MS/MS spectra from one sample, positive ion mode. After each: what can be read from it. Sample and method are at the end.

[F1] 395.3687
[159.1157|100.0(C12H15+) 145.0994|97.4 395.3674|56.3(precursor) 147.1161|54.1(C11H15+) 133.0992|39.3 95.0843|30.8(C7H11+) 131.0834|30.8 173.1314|26.8(C13H17+) 105.0682|26.6(C8H9+) 199.1470|24.6(C15H19+) 161.1315|23.3(C12H17+) 107.0836|21.8 109.0990|20.9 157.1002|20.6(C12H13+) 119.0839|20.3(C9H11+) 81.0680|19.2 117.0682|17.6(C9H9+) 93.0694|15.9(C7H9+) 185.1307|15.7(C14H17+) 213.1624|15.7(C16H21+) 135.1158|15.3(C10H15+) 121.0988|15.3 123.1165|11.7(C9H15+) 160.1201|11.6 149.1302|11.2 148.1194|10.8 83.0841|10.5(C6H11+) 227.1778|10.2(C17H23+)]
Ion formula probably C29H47+. Likely class: Steroids and steroid derivatives. Observed at 7.3 min.
Candidates, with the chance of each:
Ikshusterol, CCC(CCC(C)C1CCC2C3C(O)C=C4CC(O)CCC4(C)C3CCC12C)C(C)C as [M+H-2H2O]+ (0.19)
Stigmast-4-ene-3,6-diol, CCC(CCC(C)C1CCC2C3CC(O)C4=CC(O)CCC4(C)C3CCC12C)C(C)C as [M+H-2H2O]+ (0.04)
CCC(CCC(C)C1CCC2C3C=CC4=CC=CCC4(C)C3CCC12C)C(C)C as [M+H]+ (0.04)
none of these (0.73)

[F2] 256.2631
[256.2629|100.0(precursor) 102.0887|12.1 88.0744|7.9(C4H10NO+) 116.1053|6.4(C6H14NO+) 74.0592|2.9(C3H8NO+) 111.0769|2.3 114.0880|2.3 158.1534|2.2(C9H20NO+ (C7H14 lost))]
Ion formula C16H34NO+; adduct and structure open. Likely class: Fatty Acyls. Observed at 7.3 min.

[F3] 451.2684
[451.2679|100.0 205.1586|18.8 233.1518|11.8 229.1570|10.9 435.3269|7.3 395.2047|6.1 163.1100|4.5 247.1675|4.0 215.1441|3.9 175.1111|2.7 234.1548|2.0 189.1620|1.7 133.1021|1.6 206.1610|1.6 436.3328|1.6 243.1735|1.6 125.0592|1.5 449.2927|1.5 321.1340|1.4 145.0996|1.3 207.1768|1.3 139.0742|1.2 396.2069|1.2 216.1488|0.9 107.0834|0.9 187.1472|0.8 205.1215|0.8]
Precursor loses C4H8 to 395.2047. Candidate ion formulas, none certain: C23H40NaO7+ 0.11. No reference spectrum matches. Observed at 7.4 min.

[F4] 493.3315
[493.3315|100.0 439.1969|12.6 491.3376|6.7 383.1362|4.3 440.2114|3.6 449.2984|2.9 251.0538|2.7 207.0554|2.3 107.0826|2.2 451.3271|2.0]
Ion formula probably C30H46NaO4+. This ion alone may not settle the call. Observed at 7.6 min.

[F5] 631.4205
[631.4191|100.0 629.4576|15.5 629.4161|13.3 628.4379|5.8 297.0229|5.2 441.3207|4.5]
Ion formula probably C35H60NaO8+. This ion alone may not settle the call. Observed at 7.8 min.

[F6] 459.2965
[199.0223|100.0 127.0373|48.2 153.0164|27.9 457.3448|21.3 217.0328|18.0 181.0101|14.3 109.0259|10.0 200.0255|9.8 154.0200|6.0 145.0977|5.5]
Likely formula C24H42O8 ([M+H]+, ion C24H43O8+). Some main peaks are unassigned, so the spectrum may be mixed. Observed at 7.8 min.

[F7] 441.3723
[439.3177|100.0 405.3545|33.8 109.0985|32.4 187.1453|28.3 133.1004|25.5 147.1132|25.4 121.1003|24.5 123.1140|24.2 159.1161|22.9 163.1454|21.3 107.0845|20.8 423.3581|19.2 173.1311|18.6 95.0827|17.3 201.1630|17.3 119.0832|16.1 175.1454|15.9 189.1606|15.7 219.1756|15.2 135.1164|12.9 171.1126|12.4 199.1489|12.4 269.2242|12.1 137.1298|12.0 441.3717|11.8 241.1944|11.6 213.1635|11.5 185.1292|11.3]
Ion formula C30H49O2+; adduct and structure open. This scan alone may not settle the call. Observed at 7.9 min.

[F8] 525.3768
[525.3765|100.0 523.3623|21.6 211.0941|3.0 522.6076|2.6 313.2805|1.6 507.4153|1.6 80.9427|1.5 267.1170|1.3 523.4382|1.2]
Likely formula C28H54O7 ([M+Na]+, ion C28H54NaO7+). Observed at 8.1 min.

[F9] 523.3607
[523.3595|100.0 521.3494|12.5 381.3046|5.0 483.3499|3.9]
Ion formula probably C28H52NaO7+. This scan alone may not settle the call. Observed at 8.2 min.

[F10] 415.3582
[415.3560|100.0(precursor) 397.3454|27.4(C28H45O+ (H2O lost)) 175.1090|15.6 145.1016|13.8(C11H13+) 379.3364|11.4(C28H43+ (2 H2O lost)) 157.0997|10.2(C12H13+) 81.0682|9.2(C6H9+) 109.0983|9.0 95.0826|8.9 149.0967|8.2(C10H13O+) 133.1000|8.2(C10H13+) 398.3494|8.0 135.1159|7.5(C10H15+) 105.0677|7.2 123.1157|7.0(C9H15+) 131.0834|7.0 215.1428|7.0(C15H19O+) 121.0988|7.0 173.1322|7.0(C13H17+) 137.1318|6.9(C10H17+) 159.1130|6.4 380.3394|6.3 229.1633|6.0 189.1252|6.0 111.1155|5.8(C8H15+) 107.0834|5.7 151.1476|5.5(C11H19+) 149.1332|5.0(C11H17+)]
Likely formula C28H46O2 ([M+H]+, ion C28H47O2+). Likely class: Steroids and steroid derivatives. Observed at 8.8 min.
Candidates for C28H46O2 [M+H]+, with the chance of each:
CC(C)C(C)CCC(C)C1CCC2C3C(C=O)=C4CC(O)CCC4(C)C3CCC12C (0.17)
7-Ketocampesterol, CC(C)C(C)CCC(C)C1CCC2C3C(=O)C=C4CC(O)CCC4(C)C3CCC12C (0.12)
CCC(CCCC1CCC2C3C(=O)C=C4CC(O)CCC4(C)C3CCC12C)C(C)C (0.03)
none of these (0.68)

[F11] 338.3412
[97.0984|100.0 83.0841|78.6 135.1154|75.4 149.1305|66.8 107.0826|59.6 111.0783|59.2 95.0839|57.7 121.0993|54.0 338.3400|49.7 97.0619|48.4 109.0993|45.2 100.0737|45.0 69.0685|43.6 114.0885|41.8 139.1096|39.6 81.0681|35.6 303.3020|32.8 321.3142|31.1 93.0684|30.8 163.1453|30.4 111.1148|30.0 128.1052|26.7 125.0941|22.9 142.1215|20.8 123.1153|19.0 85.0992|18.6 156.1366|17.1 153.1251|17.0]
Ion formula C22H44NO+; adduct and structure open. This scan alone may not settle the call. Some main peaks are unassigned, so the spectrum may be mixed. Observed at 8.8 min.

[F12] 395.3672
[145.0996|100.0(C11H13+) 159.1154|87.2(C12H15+) 395.3671|64.9(precursor) 147.1146|56.6 133.0989|53.8 131.0839|38.0(C10H11+) 95.0838|31.9(C7H11+) 173.1308|28.2(C13H17+) 81.0681|26.7(C6H9+) 105.0679|24.3 109.0994|22.5 107.0841|22.4(C8H11+) 157.0986|22.3 161.1301|19.1 93.0681|19.0 119.0839|17.0(C9H11+) 213.1618|16.8(C16H21+) 123.1147|15.6 146.1022|15.1 255.2090|14.6(C19H27+) 149.1302|14.4 143.0847|14.3(C11H11+) 199.1455|13.7 135.1144|13.6 117.0682|13.3(C9H9+) 121.0988|10.9 171.1141|10.7 97.0984|10.2]
Ion formula probably C29H47+. Likely class: Steroids and steroid derivatives. Observed at 8.9 min.
Candidates, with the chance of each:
Ikshusterol, CCC(CCC(C)C1CCC2C3C(O)C=C4CC(O)CCC4(C)C3CCC12C)C(C)C as [M+H-2H2O]+ (0.19)
Stigmast-4-ene-3,6-diol, CCC(CCC(C)C1CCC2C3CC(O)C4=CC(O)CCC4(C)C3CCC12C)C(C)C as [M+H-2H2O]+ (0.04)
CCC(CCC(C)C1CCC2C3C=CC4=CC=CCC4(C)C3CCC12C)C(C)C as [M+H]+ (0.04)
none of these (0.73)

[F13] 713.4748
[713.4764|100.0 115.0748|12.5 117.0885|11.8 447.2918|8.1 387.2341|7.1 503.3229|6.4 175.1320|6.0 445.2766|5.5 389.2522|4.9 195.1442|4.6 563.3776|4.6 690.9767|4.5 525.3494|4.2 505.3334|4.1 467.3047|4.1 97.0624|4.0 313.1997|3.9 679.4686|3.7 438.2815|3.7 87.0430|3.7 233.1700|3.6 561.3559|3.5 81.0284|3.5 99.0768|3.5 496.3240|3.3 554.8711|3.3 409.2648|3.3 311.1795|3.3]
Small ions: 87.0430 C4H7O2+. Formula: undetermined. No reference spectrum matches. Observed at 9.0 min.

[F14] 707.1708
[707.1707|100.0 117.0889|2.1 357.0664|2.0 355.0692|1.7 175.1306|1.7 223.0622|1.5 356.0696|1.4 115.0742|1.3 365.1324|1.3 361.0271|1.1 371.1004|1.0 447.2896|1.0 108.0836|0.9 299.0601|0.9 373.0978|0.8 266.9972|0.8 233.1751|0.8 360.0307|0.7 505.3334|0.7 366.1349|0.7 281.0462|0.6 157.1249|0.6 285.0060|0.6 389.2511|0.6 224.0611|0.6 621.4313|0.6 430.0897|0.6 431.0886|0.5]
Reads as siloxane background ion. This scan alone may not settle the call. Observed at 9.2 min.

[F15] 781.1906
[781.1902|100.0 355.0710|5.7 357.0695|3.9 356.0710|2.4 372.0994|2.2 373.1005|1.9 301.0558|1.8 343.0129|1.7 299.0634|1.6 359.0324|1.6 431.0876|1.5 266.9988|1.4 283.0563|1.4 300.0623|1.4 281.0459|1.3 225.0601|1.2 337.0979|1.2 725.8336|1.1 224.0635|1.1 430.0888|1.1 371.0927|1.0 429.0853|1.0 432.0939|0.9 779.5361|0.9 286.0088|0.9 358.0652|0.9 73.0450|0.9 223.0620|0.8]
Reads as siloxane background ion. This scan alone may not settle the call. Observed at 9.7 min.

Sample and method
Species: Homo sapiens
Instrument: maXis
Sample: clinical group: pregnant; treatment: before probiotic supplement; method: C18 RP-UHPLC, positive, Bruker maXis Impact; material: rectal swab
Title: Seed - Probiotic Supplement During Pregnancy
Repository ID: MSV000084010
